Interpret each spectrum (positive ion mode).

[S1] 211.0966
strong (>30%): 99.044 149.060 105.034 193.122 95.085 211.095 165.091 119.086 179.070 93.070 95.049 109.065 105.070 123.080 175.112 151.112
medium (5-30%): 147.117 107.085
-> Tentatively 2-(2-Hydroxyethoxy)ethyl benzoate, O=C(OCCOCCO)c1ccccc1 (C11H14O4, [M+H]+). Estimated probability 0.53. RT 3.3 min.
Peak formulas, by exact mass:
  93.070: C7H9+ (loss of C4H6O4)
  95.049: C6H7O+ (loss of C5H8O3)
  95.085: C7H11+ (loss of C4H4O4)
  99.044: C5H7O2+ (loss of C6H8O2)
  105.034: C7H5O+ (loss of C4H10O3)
  105.070: C8H9+ (loss of C3H6O4)
  107.085: C8H11+ (loss of C3H4O4)
  109.065: C7H9O+ (loss of C4H6O3)
  119.086: C9H11+ (loss of C2H4O4)
  149.060: C9H9O2+ (loss of C2H6O2)
  165.091: C10H13O2+ (loss of CH2O2)
  179.070: C10H11O3+ (loss of CH4O)
  211.095: C11H15O4+ (precursor)
Structure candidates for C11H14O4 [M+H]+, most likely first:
  2-(2-Hydroxyethoxy)ethyl benzoate, O=C(OCCOCCO)c1ccccc1, p=0.53
  something else, p=0.47

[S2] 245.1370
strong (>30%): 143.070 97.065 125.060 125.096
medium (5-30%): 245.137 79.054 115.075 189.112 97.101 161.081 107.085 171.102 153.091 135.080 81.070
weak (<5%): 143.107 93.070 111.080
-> Ion formula probably C12H21O5+. This ion alone may not settle the call. Estimated probability 0.82. RT 3.3 min.
Peak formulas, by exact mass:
  79.054: C6H7+ (loss of C6H14O5)
  81.070: C6H9+ (loss of C6H12O5)
  93.070: C7H9+ (loss of C5H12O5)
  97.065: C6H9O+ (loss of C6H12O4)
  97.101: C7H13+ (loss of C5H8O5)
  107.085: C8H11+ (loss of C4H10O5)
  115.075: C6H11O2+ (loss of C6H10O3)
  125.060: C7H9O2+ (loss of C5H12O3)
  143.070: C7H11O3+ (loss of C5H10O2)
  143.107: C8H15O2+ (loss of C4H6O3)
  153.091: C9H13O2+ (loss of C3H8O3)
  161.081: C7H13O4+ (loss of C5H8O)
  171.102: C9H15O3+ (loss of C3H6O2)
  189.112: C9H17O4+ (loss of C3H4O)
  245.137: C12H21O5+ (precursor)

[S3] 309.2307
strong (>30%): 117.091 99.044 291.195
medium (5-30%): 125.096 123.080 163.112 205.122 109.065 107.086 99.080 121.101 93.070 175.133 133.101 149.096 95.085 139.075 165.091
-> Low-mass fragments fit 133.101 C10H13+, 117.091 C6H13O2+, 109.065 C7H9O+, 107.086 C8H11+, 99.080 C6H11O+, 99.044 C5H7O2+, 95.085 C7H11+, 93.070 C7H9+. RT 3.3 min.

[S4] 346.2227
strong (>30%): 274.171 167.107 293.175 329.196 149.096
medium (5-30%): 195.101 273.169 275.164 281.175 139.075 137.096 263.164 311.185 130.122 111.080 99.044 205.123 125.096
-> Likely formula C17H28O6 ([M+NH4]+, ion C17H32NO6+). Estimated probability 0.94. RT 3.3 min.
Peak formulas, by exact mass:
  99.044: C5H7O2+
  111.080: C7H11O+
  137.096: C9H13O+
  139.075: C8H11O2+
  149.096: C10H13O+ (loss of C7H19NO5)
  167.107: C10H15O2+ (loss of C7H17NO4)
  263.164: C16H23O3+ (loss of CH9NO3)
  273.169: C14H25O5+ (loss of C3H7NO)
  275.164: C17H23O3+ (loss of H9NO3)
  281.175: C16H25O4+ (loss of CH7NO2)
  293.175: C17H25O4+ (loss of 2 H2O + NH3)
  311.185: C17H27O5+ (loss of H2O + NH3)
  329.196: C17H29O6+ (loss of NH3)

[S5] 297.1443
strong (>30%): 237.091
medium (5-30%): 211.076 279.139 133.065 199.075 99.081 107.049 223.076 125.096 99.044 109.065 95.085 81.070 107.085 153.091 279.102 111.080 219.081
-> Low-mass fragments fit 111.080 C7H11O+, 109.065 C7H9O+, 107.085 C8H11+, 107.049 C7H7O+, 99.081 C6H11O+, 99.044 C5H7O2+, 95.085 C7H11+, 81.070 C6H9+. RT 3.3 min.

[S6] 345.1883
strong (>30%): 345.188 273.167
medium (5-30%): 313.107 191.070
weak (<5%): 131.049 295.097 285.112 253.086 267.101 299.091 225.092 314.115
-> Likely formula C15H30O7 ([M+Na]+, ion C15H30NaO7+). This ion alone may not settle the call. Estimated probability 0.89. RT 3.3 min.
Peak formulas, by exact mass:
  131.049: C9H7O+
  273.167: C12H26NaO5+ (loss of C3H4O2)
  345.188: C15H30NaO7+ (precursor)

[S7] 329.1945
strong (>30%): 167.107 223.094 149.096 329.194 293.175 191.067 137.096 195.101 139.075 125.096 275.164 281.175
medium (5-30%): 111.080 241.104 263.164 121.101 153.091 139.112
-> Likely formula C17H28O6 ([M+H]+, ion C17H29O6+). Estimated probability 0.80. RT 3.3 min.
Peak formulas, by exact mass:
  111.080: C7H11O+
  137.096: C9H13O+ (loss of C8H16O5)
  139.075: C8H11O2+ (loss of C9H18O4)
  139.112: C9H15O+ (loss of C8H14O5)
  149.096: C10H13O+ (loss of C7H16O5)
  153.091: C9H13O2+ (loss of C8H16O4)
  167.107: C10H15O2+ (loss of C7H14O4)
  195.101: C11H15O3+ (loss of C6H14O3)
  263.164: C16H23O3+ (loss of CH6O3)
  275.164: C17H23O3+ (loss of 3 H2O)
  281.175: C16H25O4+ (loss of CH4O2)
  293.175: C17H25O4+ (loss of 2 H2O)
  329.194: C17H29O6+ (precursor)

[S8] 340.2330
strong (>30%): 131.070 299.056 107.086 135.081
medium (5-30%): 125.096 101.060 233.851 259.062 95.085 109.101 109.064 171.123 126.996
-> Likely formula C15H30O7 ([M+NH4]+, ion C15H34NO7+). A better scan would help confirm this. Estimated probability 0.88. RT 3.3 min.
Peak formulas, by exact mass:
  95.085: C7H11+
  101.060: C5H9O2+
  107.086: C8H11+
  109.064: C7H9O+
  109.101: C8H13+
  131.070: C6H11O3+

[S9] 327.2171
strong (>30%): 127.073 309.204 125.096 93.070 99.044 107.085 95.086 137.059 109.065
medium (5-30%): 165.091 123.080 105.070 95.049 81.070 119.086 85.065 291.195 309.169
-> Ion formula probably C18H31O5+. Estimated probability 0.83. RT 3.4 min.
Peak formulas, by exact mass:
  81.070: C6H9+
  85.065: C5H9O+
  93.070: C7H9+
  95.049: C6H7O+
  95.086: C7H11+
  99.044: C5H7O2+
  105.070: C8H9+
  107.085: C8H11+
  109.065: C7H9O+
  119.086: C9H11+
  137.059: C8H9O2+ (loss of C10H22O3)
  165.091: C10H13O2+ (loss of C8H18O3)
  291.195: C18H27O3+ (loss of 2 H2O)

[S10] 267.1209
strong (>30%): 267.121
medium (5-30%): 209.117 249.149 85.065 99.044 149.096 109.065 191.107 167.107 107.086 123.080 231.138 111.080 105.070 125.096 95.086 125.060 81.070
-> Likely formula C12H20O5 ([M+Na]+, ion C12H20NaO5+). Estimated probability 0.86. RT 3.4 min.
Peak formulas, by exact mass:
  81.070: C6H9+ (loss of C6H11NaO5)
  85.065: C5H9O+ (loss of C7H11NaO4)
  95.086: C7H11+ (loss of C5H9NaO5)
  99.044: C5H7O2+ (loss of C7H13NaO3)
  105.070: C8H9+ (loss of C4H11NaO5)
  107.086: C8H11+ (loss of C4H9NaO5)
  109.065: C7H9O+ (loss of C5H11NaO4)
  111.080: C7H11O+ (loss of C5H9NaO4)
  125.060: C7H9O2+ (loss of C5H11NaO3)
  149.096: C10H13O+ (loss of C2H7NaO4)
  167.107: C10H15O2+ (loss of C2H5NaO3)
  191.107: C12H15O2+ (loss of H5NaO3)
  209.117: C12H17O3+ (loss of H3NaO2)
  267.121: C12H20NaO5+ (precursor)

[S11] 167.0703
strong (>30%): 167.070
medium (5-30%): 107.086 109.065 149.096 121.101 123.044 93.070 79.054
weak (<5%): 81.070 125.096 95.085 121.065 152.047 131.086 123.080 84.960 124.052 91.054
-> Likely formula C9H10O3 ([M+H]+, ion C9H11O3+). Estimated probability 0.85. RT 3.4 min.
Peak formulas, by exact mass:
  79.054: C6H7+ (loss of C3H4O3)
  81.070: C6H9+ (loss of C3H2O3)
  91.054: C7H7+ (loss of C2H4O3)
  93.070: C7H9+ (loss of C2H2O3)
  95.085: C7H11+ (loss of C2O3)
  109.065: C7H9O+ (loss of C2H2O2)
  121.065: C8H9O+ (loss of CH2O2)
  123.044: C7H7O2+ (loss of C2H4O)
  124.052: C7H8O2+•
  152.047: C8H8O3+•
  167.070: C9H11O3+ (precursor)

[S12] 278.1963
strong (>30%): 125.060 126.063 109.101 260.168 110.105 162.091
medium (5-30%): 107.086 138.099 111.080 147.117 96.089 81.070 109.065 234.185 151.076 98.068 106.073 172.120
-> Ion formula probably C13H28NO5+. A better scan would help confirm this. RT 3.4 min.

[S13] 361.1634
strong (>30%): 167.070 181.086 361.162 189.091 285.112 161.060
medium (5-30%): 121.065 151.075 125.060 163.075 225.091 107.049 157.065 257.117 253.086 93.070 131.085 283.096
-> The ion at 181.086 would be the monomer if this is a proton-bound dimer. Candidate ion formulas, none certain: C20H25O6+ 0.58. Assuming C20H25O6+: fragments: 285.112 C17H17O4+, 283.096 C17H15O4+, 257.117 C16H17O3+, 225.091 C15H13O2+, 189.091 C12H13O2+, 181.086 C10H13O3+, 167.070 C9H11O3+, 163.075 C10H11O2+, 161.060 C10H9O2+, 157.065 C11H9O+, 151.075 C9H11O2+, 131.085 C10H11+, 125.060 C7H9O2+, 121.065 C8H9O+, 107.049 C7H7O+, 93.070 C7H9+. RT 3.4 min.

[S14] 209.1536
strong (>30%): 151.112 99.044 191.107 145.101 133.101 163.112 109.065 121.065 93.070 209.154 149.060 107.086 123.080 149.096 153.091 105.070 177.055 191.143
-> Likely formula C13H20O2 ([M+H]+, ion C13H21O2+). Estimated probability 0.82. RT 3.4 min.
Peak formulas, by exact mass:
  93.070: C7H9+ (loss of C6H12O2)
  99.044: C5H7O2+ (loss of C8H14)
  105.070: C8H9+ (loss of C5H12O2)
  107.086: C8H11+ (loss of C5H10O2)
  109.065: C7H9O+ (loss of C6H12O)
  121.065: C8H9O+ (loss of C5H12O)
  133.101: C10H13+ (loss of C3H8O2)
  145.101: C11H13+ (loss of C2H8O2)
  149.096: C10H13O+ (loss of C3H8O)
  151.112: C10H15O+ (loss of C3H6O)
  153.091: C9H13O2+ (loss of C4H8)
  163.112: C11H15O+ (loss of C2H6O)
  191.143: C13H19O+ (loss of H2O)
  209.154: C13H21O2+ (precursor)

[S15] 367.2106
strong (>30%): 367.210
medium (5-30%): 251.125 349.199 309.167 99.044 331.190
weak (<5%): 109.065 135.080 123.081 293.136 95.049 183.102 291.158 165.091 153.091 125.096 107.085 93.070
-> Likely magnesium adduct ion: MgC16H36O5Cl+. Estimated probability 0.67. RT 3.4 min.

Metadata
Source given for the study: Homo sapiens
Acquired on: Q Exactive
Sample metadata: setting: house; material: surface swab; extract: ethanol
Dataset: Homechem LCMS data
